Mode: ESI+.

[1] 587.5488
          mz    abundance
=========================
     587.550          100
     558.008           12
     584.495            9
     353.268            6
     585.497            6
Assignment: Ion formula C36H72N2NaO2+; adduct and structure open. This ion alone may not settle the call. Retention time: 657 s.

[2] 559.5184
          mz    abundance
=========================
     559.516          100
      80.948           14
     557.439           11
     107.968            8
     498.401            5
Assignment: Likely inorganic or metal-containing ion. Confidence 0.80. Retention time: 661 s.

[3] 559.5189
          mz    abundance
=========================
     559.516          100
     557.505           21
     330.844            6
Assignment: Likely inorganic or metal-containing ion. This scan alone may not settle the call. Confidence 0.78. Retention time: 673 s.

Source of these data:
Organism or sample type: Acinonyx jubatus
MS platform: maXis
Method: C18 UHPLC, maXis Q-TOF, positive mode
Material: feces
Treatment: beef-only diet
Extract: 50% methanol
Title: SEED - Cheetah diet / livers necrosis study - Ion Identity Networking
